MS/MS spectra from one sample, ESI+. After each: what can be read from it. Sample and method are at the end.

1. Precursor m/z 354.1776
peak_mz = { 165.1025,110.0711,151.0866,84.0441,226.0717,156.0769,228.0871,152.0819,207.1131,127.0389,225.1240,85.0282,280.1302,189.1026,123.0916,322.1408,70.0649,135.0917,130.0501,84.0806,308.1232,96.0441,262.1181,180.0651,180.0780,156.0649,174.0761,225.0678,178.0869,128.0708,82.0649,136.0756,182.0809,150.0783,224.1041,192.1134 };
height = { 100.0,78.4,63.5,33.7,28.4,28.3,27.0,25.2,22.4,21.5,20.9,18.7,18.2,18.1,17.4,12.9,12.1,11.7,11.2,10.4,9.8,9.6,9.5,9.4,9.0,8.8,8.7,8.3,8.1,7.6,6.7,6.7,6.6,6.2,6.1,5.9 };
label = ["C9H13N2O+","C5H8N3+","C8H11N2O+","C4H6NO+","C10H12NO5+","C6H10N3O2+","C10H14NO5+","C7H10N3O+","C11H15N2O2+","C6H7O3+","C11H17N2O3+","C4H5O2+","","C11H13N2O+","C7H11N2+","","C4H8N+","C8H11N2+","C5H8NO3+","C5H10N+","C14H18N3O5+ (loss of CH6N2)","C5H6NO+","C13H16N3O3+ (loss of C2H8N2O2)","C9H10NO3+","","C7H10NO3+","C7H12NO4+","","C10H12NO2+","C6H10NO2+","C5H8N+","C8H10NO+","C9H12NO3+","C6H8N5+","","C10H14N3O+"]
Annotation: Best ion formula, uncertain: C15H24N5O5+. Retention 2.0 min.

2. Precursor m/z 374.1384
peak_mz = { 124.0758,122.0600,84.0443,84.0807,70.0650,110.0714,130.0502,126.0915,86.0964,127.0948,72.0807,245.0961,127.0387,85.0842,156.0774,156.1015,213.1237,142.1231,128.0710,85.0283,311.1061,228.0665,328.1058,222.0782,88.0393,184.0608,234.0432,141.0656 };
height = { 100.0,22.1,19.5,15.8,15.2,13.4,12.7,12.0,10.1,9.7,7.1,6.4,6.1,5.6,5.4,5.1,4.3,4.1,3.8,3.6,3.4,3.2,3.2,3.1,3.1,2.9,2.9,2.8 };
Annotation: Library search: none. Candidate ion formulas, none certain: C15H24N3O6S+ (88% of fragment height). The first would be C15H23N3O6S as [M+H]+. Under C15H24N3O6S+: assigned ions: 245.0961 C10H17N2O3S+, 213.1237 C10H17N2O3+, 156.1015 C8H14NO2+, 156.0774 C6H10N3O2+, 142.1231 C8H16NO+, 130.0502 C5H8NO3+, 127.0387 C6H7O3+, 126.0915 C7H12NO+, 124.0758 C7H10NO+, 122.0600 C7H8NO+, 110.0714 C5H8N3+, 86.0964 C5H12N+, 84.0807 C5H10N+, 84.0443 C4H6NO+, 72.0807 C4H10N+, 70.0650 C4H8N+. Retention 2.0 min.

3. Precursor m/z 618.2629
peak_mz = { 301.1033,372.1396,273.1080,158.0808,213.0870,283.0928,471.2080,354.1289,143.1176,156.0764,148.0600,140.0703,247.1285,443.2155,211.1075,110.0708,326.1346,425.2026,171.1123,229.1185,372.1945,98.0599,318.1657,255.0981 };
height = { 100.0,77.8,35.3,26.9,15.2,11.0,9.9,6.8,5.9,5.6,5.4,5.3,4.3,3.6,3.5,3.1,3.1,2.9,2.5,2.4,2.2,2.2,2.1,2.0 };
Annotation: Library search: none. No formula scored well. Low-mass fragments fit 158.0808 C7H12NO3+, 156.0764 C6H10N3O2+, 143.1176 C7H15N2O+, 140.0703 C7H10NO2+. Retention 2.0 min.

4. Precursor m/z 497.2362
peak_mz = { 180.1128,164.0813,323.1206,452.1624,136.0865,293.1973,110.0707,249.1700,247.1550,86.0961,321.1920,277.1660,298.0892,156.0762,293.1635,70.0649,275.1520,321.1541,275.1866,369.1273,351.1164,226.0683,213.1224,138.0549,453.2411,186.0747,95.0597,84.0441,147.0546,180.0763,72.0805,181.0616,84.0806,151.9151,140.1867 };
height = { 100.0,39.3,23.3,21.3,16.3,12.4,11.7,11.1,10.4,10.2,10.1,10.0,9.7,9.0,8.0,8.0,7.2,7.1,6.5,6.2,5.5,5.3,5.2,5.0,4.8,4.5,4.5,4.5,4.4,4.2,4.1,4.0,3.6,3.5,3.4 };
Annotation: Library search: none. Candidate ion formulas, none certain: C21H33N6O8+ (86% of fragment height). Low-mass fragments fit 164.0813 C8H10N3O+, 156.0762 C6H10N3O2+, 138.0549 C7H8NO2+, 136.0865 C7H10N3+, 110.0707 C5H8N3+, 86.0961 C5H12N+, 70.0649 C4H8N+. Retention 2.1 min.

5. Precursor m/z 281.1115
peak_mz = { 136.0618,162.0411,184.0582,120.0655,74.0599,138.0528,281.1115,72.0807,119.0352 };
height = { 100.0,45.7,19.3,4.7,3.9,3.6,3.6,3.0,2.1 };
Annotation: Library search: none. No formula scored well. Low-mass fragments fit 162.0411 C6H4N5O+, 136.0618 C5H6N5+. Possible markers: 136.0618 (protonated adenine). Retention 2.1 min.

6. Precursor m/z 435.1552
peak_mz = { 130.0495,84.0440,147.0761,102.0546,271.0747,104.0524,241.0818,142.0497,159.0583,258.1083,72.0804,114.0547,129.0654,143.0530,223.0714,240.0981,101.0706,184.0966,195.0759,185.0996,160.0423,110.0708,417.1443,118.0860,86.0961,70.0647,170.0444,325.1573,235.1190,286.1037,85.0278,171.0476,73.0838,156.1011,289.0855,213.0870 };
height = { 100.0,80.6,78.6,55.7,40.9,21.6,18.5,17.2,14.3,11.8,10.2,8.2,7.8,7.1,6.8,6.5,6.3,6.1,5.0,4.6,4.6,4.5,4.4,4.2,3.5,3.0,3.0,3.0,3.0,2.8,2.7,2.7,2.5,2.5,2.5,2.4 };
label = ["C5H8NO3+","C4H6NO+","C5H11N2O3+","C4H8NO2+","C11H15N2O4S+","C4H10NS+","C10H13N2O5+","C6H8NO3+","C6H11N2OS+","C10H16N3O5+","C4H10N+","C5H8NO2+","C5H9N2O2+","","C10H11N2O4+","C10H14N3O4+","C4H9N2O+","C9H14NO3+","C9H11N2O3+","C10H17OS+","C6H10NO2S+","C5H8N3+","C16H25N4O7S+ (loss of H2O)","C5H12NO2+","","","","","","","","","","","",""]
Annotation: Likely formula C16H26N4O8S ([M+H]+, ion C16H27N4O8S+). This scan alone may not settle the call. Retention 2.1 min.
Possible structures for C16H26N4O8S [M+H]+ (probability): CSCCC(NC(C)=O)C(=O)NC(CCC(=O)O)C(=O)NC(CC(N)=O)C(=O)O (in silico) 0.13; none of these 0.87

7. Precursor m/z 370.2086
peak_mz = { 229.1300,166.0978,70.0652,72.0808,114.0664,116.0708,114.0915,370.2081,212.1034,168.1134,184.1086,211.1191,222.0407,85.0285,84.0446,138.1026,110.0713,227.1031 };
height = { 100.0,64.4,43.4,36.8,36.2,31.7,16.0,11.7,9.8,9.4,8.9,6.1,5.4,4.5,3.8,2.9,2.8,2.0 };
label = ["C9H17N4O3+","C8H12N3O+","C4H8N+","C4H10N+","C4H8N3O+","C5H10NO2+","C6H12NO+","C16H28N5O5+ (precursor)","C9H14N3O3+","C8H14N3O+","C8H14N3O2+","C9H15N4O2+","","C4H5O2+","","","",""]
Annotation: Likely formula C16H27N5O5 ([M+H]+, ion C16H28N5O5+). Class: Carboxylic acids and derivatives. Retention 2.1 min.

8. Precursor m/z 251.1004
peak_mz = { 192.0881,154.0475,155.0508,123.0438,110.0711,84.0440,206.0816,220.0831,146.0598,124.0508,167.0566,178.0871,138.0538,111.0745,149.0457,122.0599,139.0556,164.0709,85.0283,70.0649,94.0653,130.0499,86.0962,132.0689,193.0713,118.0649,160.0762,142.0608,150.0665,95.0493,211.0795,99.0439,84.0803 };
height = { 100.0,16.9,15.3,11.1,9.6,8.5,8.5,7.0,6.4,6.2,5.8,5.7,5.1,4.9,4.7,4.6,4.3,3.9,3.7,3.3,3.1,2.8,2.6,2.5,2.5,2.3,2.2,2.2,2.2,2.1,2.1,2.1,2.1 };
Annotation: Composition C10H16N2NaO4+; not identified further. This scan alone may not settle the call. Retention 2.1 min.

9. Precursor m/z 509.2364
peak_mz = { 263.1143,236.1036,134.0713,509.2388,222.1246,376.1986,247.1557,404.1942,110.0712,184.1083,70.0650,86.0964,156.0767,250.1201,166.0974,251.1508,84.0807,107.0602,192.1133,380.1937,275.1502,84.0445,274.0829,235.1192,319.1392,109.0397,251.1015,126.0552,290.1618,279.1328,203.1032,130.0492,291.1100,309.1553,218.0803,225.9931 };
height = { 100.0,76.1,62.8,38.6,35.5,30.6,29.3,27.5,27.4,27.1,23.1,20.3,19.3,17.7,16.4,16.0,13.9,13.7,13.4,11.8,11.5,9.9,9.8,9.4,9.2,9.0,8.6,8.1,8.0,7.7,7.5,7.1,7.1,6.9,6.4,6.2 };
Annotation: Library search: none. No formula scored well. Neutral losses: C5H7NO3 to 380.1937. Low-mass fragments fit 166.0974 C8H12N3O+, 156.0767 C6H10N3O2+, 134.0713 C7H8N3+, 126.0552 C6H8NO2+, 110.0712 C5H8N3+, 109.0397 C5H5N2O+, 107.0602 C6H7N2+, 86.0964 C5H12N+, 84.0807 C5H10N+, 84.0445 C4H6NO+, 70.0650 C4H8N+. Possible markers: 110.0712 (histidine immonium), 86.0964 (leucine or isoleucine immonium), 70.0650 (proline immonium). Retention 2.1 min.

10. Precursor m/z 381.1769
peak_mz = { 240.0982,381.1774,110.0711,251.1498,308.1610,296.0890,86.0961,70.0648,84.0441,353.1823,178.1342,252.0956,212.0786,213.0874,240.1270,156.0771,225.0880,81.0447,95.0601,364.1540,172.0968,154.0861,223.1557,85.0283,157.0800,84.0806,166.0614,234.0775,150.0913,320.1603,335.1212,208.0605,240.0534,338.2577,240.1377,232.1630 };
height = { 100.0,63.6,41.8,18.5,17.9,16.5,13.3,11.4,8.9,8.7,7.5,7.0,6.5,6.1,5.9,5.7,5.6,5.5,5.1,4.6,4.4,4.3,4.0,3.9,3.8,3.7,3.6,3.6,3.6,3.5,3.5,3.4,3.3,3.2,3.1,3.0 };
label = ["C10H14N3O4+","C17H25N4O6+ (precursor)","C5H8N3+","","C15H22N3O4+ (loss of C2H3NO2)","","C5H12N+","C4H8N+","C4H6NO+","C16H25N4O5+ (loss of CO)","C10H16N3+","","","C9H13N2O4+","","C6H10N3O2+","","C4H5N2+","C5H7N2+","","C8H14NO3+","C8H12NO2+","","","","","","","","","","","","","",""]
Annotation: Best ion formula, uncertain: C17H25N4O6+. Retention 2.1 min.

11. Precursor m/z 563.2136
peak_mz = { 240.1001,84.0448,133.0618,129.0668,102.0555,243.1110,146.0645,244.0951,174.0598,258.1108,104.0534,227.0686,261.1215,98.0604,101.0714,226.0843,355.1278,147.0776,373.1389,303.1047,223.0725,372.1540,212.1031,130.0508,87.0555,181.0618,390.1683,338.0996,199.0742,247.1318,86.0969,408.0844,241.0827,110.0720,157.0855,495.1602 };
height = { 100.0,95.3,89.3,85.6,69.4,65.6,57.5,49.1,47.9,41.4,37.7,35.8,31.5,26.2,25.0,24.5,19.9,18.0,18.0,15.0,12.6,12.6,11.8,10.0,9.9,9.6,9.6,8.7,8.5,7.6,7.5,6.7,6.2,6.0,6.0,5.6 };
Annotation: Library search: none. No formula scored well. Low-mass fragments fit 157.0855 C8H13O3+, 102.0555 C4H8NO2+, 101.0714 C4H9N2O+, 98.0604 C5H8NO+, 87.0555 C3H7N2O+, 86.0969 C5H12N+, 84.0448 C4H6NO+. Possible markers: 84.0448 (glutamate or glutamine fragment). Retention 2.2 min.

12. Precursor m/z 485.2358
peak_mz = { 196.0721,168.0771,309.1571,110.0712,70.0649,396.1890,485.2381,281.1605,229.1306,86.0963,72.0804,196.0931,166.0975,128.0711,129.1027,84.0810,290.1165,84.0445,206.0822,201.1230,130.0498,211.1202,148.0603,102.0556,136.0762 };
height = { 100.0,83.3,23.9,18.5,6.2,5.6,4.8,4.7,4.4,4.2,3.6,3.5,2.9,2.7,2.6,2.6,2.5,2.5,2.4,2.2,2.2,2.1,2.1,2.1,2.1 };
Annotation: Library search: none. No formula scored well. Low-mass fragments fit 168.0771 C7H10N3O2+, 110.0712 C5H8N3+, 70.0649 C4H8N+. Possible markers: 110.0712 (histidine immonium). Retention 2.2 min.

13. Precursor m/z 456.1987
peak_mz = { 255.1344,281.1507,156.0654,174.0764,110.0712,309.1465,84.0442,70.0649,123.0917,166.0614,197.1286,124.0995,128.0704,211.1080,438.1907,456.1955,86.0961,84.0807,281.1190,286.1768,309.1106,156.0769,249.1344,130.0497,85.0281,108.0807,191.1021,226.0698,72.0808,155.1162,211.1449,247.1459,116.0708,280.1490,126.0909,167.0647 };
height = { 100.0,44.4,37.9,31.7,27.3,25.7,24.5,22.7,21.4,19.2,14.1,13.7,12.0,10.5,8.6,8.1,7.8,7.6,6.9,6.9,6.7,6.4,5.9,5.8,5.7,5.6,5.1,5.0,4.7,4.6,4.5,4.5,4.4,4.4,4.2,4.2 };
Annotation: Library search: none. No formula scored well. Low-mass fragments fit 156.0769 C6H10N3O2+, 156.0654 C7H10NO3+, 130.0497 C5H8NO3+, 128.0704 C6H10NO2+, 123.0917 C7H11N2+, 110.0712 C5H8N3+, 108.0807 C7H10N+, 86.0961 C5H12N+, 85.0281 C4H5O2+, 84.0807 C5H10N+, 84.0442 C4H6NO+, 70.0649 C4H8N+. Possible markers: 110.0712 (histidine immonium), 84.0442 (glutamate or glutamine fragment), 70.0649 (proline immonium). Retention 2.2 min.

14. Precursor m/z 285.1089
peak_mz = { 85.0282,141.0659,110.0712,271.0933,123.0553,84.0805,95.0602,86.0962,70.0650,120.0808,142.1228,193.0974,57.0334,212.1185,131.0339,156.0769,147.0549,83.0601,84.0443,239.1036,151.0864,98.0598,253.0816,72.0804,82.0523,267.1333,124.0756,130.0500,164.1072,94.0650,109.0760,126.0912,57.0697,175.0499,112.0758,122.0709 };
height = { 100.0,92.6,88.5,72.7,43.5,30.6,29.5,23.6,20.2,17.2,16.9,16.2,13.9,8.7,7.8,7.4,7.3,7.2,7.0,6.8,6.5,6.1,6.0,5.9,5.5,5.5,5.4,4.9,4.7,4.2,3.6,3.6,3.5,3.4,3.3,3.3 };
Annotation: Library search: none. No formula scored well. Neutral losses: C6H10O5 to 123.0553. Low-mass fragments fit 156.0769 C6H10N3O2+, 151.0864 C8H11N2O+, 142.1228 C8H16NO+, 141.0659 C6H9N2O2+, 131.0339 C5H7O4+, 124.0756 C7H10NO+, 123.0553 C6H7N2O+, 120.0808 C8H10N+, 110.0712 C5H8N3+, 98.0598 C5H8NO+, 95.0602 C5H7N2+, 86.0962 C5H12N+, 85.0282 C4H5O2+, 84.0805 C5H10N+, 84.0443 C4H6NO+, 83.0601 C4H7N2+, 72.0804 C4H10N+, 70.0650 C4H8N+, 57.0334 C3H5O+. Possible markers: 120.0808 (phenylalanine immonium), 110.0712 (histidine immonium), 86.0962 (leucine or isoleucine immonium). Retention 2.2 min.

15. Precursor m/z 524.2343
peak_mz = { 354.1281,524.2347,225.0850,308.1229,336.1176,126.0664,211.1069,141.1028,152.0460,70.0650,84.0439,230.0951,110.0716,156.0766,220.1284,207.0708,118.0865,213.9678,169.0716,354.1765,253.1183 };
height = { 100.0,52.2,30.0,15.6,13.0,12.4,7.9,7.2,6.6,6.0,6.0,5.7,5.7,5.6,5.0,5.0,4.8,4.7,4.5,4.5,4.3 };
label = ["","C21H35N5NaO9+ (precursor)","C8H14N2NaO4+","C14H21NaO6+•","","C5H8N3O+","C10H15N2O3+","C7H13N2O+","C6H6N3O2+","C4H8N+","C4H6NO+","","C5H8N3+","C6H10N3O2+","C8H18N3O4+","","C5H12NO2+","","C6H9N4O2+","","C12H17N2O4+"]
Annotation: Best ion formula, uncertain: C21H35N5NaO9+. Another ion of the same compound would help confirm this. Retention 2.2 min.

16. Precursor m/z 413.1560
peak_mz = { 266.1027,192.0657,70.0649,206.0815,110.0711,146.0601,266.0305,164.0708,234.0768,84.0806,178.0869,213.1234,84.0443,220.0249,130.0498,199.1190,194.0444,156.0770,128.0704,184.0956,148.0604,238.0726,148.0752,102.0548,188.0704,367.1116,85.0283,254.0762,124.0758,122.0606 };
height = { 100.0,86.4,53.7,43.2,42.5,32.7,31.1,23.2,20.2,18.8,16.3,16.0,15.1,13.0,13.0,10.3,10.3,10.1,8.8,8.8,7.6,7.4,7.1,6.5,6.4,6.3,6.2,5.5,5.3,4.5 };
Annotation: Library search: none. No formula scored well. Low-mass fragments fit 156.0770 C6H10N3O2+, 148.0752 C9H10NO+, 148.0604 C5H10NO4+, 130.0498 C5H8NO3+, 128.0704 C6H10NO2+, 124.0758 C7H10NO+, 110.0711 C5H8N3+, 102.0548 C4H8NO2+, 85.0283 C4H5O2+, 84.0806 C5H10N+, 84.0443 C4H6NO+, 70.0649 C4H8N+. Possible markers: 110.0711 (histidine immonium), 84.0806 (lysine or pipecolate immonium), 84.0443 (glutamate or glutamine fragment). Retention 2.2 min.

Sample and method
Sample origin: Amycolatopsis japonicum
Mass spectrometer: Orbitrap ID-X
Preparation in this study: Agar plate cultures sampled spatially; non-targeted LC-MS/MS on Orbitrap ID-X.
Setting: agar plate
Genotype: EDDS gene deletion mutant
Dataset: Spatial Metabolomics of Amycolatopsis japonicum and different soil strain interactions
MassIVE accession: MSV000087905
